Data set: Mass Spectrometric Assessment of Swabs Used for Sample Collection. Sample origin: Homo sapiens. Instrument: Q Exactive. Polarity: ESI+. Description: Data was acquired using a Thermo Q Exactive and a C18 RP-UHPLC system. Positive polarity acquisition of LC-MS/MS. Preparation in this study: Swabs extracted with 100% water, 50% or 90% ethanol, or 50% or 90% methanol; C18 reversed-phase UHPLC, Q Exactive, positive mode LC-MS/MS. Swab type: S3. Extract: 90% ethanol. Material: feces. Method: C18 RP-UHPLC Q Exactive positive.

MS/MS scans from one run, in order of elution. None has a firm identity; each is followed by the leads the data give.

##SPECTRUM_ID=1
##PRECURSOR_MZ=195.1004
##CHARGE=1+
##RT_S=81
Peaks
56.9652 = 91
58.0656 = 226
79.0547 = 45 [C6H7+]
89.0598 = 35
91.0543 = 37 [C7H7+]
93.0701 = 43 [C7H9+]
95.0492 = 37 [C6H7O+]
107.0493 = 107 [C7H7O+ loss of C4H8O2]
107.0858 = 234 [C8H11+ loss of C3H4O3]
121.0647 = 82 [C8H9O+ loss of C3H6O2]
121.1014 = 174
131.0857 = 133 [C10H11+ loss of CH2O2 + H2O]
135.0442 = 647 [C8H7O2+ loss of C3H8O]
135.0806 = 271 [C9H11O+ loss of C2H4O2]
136.0476 = 112
138.0661 = 92
141.0549 = 40 [C7H9O3+ loss of C4H6]
149.0601 = 49 [C9H9O2+ loss of C2H6O]
149.0962 = 401 [C10H13O+ loss of CH2O2]
153.0913 = 72 [C9H13O2+ loss of C2H2O]
177.0912 = 148 [C11H13O2+ loss of H2O]
195.1018 = 999 [C11H15O3+ (precursor)]
-> Likely formula C11H14O3 ([M+H]+, ion C11H15O3+).
Chance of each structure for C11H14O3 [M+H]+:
Galiellalactone, CC1C=C2C(=O)OC3CCC(C1)C23O: 0.18
Dehydrololiolide, (R)-, CC1(C)CC(=O)CC2(C)OC(=O)C=C12: 0.06
4a,5-dimethyl-4,5,6,7-tetrahydroisochromene-1,3-dione, CC1CCC=C2C(=O)OC(=O)CC21C: 0.04
8-methyl-2-oxatricyclo[6.3.0.01,5]undecane-3,9-dione, CC12CCC3CC(=O)OC31CCC2=O: 0.03
something else: 0.69

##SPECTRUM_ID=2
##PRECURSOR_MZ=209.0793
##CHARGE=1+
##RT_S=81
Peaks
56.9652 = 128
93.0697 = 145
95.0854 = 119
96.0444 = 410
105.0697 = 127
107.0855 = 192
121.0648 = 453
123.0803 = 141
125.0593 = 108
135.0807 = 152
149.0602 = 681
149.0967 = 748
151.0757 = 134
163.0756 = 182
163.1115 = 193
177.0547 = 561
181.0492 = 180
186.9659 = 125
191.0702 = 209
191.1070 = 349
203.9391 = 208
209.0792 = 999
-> Best ion formula, uncertain: C9H14NaO4+. A better scan would help confirm this.

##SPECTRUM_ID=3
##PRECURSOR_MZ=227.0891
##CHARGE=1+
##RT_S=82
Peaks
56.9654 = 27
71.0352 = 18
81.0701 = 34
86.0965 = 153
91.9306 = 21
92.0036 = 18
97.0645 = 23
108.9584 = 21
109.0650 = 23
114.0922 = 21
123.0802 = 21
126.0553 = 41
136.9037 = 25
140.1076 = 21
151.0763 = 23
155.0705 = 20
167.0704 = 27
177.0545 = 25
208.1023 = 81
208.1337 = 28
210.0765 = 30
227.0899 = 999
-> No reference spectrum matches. Formula: undetermined. Small ions: 155.0705 C8H11O3+, 81.0701 C6H9+.

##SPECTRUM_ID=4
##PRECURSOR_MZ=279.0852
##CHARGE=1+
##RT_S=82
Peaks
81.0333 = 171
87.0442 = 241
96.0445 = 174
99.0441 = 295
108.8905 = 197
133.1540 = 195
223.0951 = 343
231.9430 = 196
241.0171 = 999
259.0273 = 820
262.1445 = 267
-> Best ion formula, uncertain: C12H16NaO6+. A better scan would help confirm this. Much of the strong signal is not assigned to this ion.

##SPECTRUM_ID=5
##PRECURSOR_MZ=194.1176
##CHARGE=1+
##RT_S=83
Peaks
58.0656 = 199 [C3H8N+]
91.0545 = 23
105.0697 = 48 [C8H9+ loss of C3H7NO2]
107.0492 = 53 [C7H7O+ loss of C4H9NO]
107.0856 = 50 [C8H11+ loss of C3H5NO2]
121.1012 = 24
135.0442 = 677 [C8H7O2+ loss of C3H9N]
135.0804 = 78 [C9H11O+ loss of C2H5NO]
147.0802 = 43 [C10H11O+ loss of CH5NO]
149.0966 = 77 [C10H13O+ loss of CH3NO]
170.9144 = 52
175.0754 = 24
177.0911 = 23
188.9244 = 150
194.1177 = 999 [C11H16NO2+ (precursor)]
-> Tentatively (4-carboxyphenyl)methyl-trimethylazanium, C[N+](C)(C)Cc1ccc(C(=O)O)cc1 or a related isomer (C11H16NO2, [M]+).
Chance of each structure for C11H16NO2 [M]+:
(4-carboxyphenyl)methyl-trimethylazanium, C[N+](C)(C)Cc1ccc(C(=O)O)cc1: 0.48
(3-carboxyphenyl)methyl-trimethylazanium, C[N+](C)(C)Cc1cccc(C(=O)O)c1: 0.03
something else: 0.49

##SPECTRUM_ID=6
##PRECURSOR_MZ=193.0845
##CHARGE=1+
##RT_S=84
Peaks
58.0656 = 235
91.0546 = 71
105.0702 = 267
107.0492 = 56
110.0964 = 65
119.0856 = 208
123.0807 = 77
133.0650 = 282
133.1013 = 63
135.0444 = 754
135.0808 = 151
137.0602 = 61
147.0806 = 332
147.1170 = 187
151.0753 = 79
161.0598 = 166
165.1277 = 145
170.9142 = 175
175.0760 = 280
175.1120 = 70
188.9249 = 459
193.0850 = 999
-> Best ion formula, uncertain: C9H14NaO3+. The call may need more than this one scan.

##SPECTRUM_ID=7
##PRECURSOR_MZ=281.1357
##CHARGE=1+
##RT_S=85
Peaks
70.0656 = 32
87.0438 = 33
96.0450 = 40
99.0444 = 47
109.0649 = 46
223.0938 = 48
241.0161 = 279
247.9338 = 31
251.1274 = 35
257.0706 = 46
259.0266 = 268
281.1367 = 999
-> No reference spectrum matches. Formula: undetermined. Small ions: 109.0649 C7H9O+, 99.0444 C5H7O2+, 87.0438 C4H7O2+, 70.0656 C4H8N+.

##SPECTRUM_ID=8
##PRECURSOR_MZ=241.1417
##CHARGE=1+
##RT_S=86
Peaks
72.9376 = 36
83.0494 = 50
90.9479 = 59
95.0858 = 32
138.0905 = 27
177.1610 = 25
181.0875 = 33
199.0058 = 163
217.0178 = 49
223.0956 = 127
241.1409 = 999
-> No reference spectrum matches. Formula: undetermined.
